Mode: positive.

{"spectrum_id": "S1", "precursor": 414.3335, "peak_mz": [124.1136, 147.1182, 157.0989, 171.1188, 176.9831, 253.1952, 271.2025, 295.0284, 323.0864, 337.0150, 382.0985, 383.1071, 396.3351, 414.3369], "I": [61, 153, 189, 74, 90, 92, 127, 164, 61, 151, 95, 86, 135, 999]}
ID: Ion formula probably C27H44NO2+. RT 3.0 min.

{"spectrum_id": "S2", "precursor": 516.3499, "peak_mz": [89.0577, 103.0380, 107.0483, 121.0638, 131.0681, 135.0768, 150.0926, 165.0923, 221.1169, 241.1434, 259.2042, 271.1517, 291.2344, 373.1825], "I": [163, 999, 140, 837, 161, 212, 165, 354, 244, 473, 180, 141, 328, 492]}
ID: Tentatively CCCCCCCCCc1ccc(OCCOCCOCCOCCOCCOCC(=O)O)cc1 or a related isomer (C27H46O8, [M+NH4]+). A better scan would help confirm this. RT 4.2 min.
Structure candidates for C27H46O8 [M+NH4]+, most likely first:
- CCCCCCCCCc1ccc(OCCOCCOCCOCCOCCOCC(=O)O)cc1 34%
- CCC(C)CCC(CC)c1ccc(OCCOCCOCCOCCOCCOCC(=O)O)cc1 7%
- not listed 59%
Fragment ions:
- m/z 103.0380 C4H7O3+
- m/z 107.0483 C7H7O+
- m/z 121.0638 C8H9O+
- m/z 150.0926 C9H12NO+
- m/z 165.0923 C10H13O2+
- m/z 221.1169 C13H17O3+
- m/z 241.1434 C13H21O4+
- m/z 259.2042 C18H27O+
- m/z 271.1517 C14H23O5+
- m/z 291.2344 C19H31O2+
- m/z 373.1825 C18H29O8+

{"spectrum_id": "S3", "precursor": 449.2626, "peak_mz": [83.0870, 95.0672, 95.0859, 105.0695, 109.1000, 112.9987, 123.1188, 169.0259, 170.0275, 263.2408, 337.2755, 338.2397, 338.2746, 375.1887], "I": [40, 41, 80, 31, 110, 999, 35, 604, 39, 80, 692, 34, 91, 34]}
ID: Likely formula C22H41O7P ([M+H]+, ion C22H42O7P+). A better scan would help confirm this. RT 4.0 min.
Structure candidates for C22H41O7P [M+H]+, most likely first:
- CCCCCC=CCC=CCCCCCCCC(=O)OCC(O)COP(=O)(O)OC 39%
- CCCCCC=CCC=CCCCCCCCC(=O)OC(CO)COP(=O)(O)OC (in silico) 4%
- not listed 57%
Fragment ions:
- m/z 95.0859 C7H11+
- m/z 109.1000 C8H13+
- m/z 112.9987 CH6O4P+
- m/z 169.0259 C4H10O5P+
- m/z 337.2755 C21H37O3+

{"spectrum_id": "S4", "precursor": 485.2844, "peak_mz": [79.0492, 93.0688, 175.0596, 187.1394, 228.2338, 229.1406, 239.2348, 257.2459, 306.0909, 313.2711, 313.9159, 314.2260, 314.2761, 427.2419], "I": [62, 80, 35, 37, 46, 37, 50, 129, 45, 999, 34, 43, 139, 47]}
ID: Tentatively the lipid LPG 16:0 (C22H45O9P, [M+H]+). RT 3.8 min.
Fragment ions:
- m/z 93.0688 C7H9+
- m/z 239.2348 C16H31O+
- m/z 257.2459 C16H33O2+
- m/z 313.2711 C19H37O3+
- m/z 427.2419 C19H40O8P+ (C3H6O lost)

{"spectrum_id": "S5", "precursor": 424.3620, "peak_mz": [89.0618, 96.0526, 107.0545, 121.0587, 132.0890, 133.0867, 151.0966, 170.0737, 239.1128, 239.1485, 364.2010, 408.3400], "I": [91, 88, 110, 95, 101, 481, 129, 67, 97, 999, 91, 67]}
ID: Tentatively Laureth-5, CCCCCCCCCCCCOCCOCCOCCOCCOCCO or a related isomer (C22H46O6, [M+NH4]+). RT 4.2 min.
Structure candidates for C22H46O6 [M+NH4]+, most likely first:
- Laureth-5, CCCCCCCCCCCCOCCOCCOCCOCCOCCO 62%
- CCCCCCCCCCC(C)OCCOCCOCCOCCOCCO 12%
- not listed 26%
Fragment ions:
- m/z 151.0966 C6H15O4+
- m/z 239.1485 C10H23O6+

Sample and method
MS platform: Maxis II HD Bruker q-TOF
Run details: run type: standard; material: (3Z,5E)-4-hydroxy-6-(4-hydroxyphenyl)hexa-3,5-dien-2-one
Title: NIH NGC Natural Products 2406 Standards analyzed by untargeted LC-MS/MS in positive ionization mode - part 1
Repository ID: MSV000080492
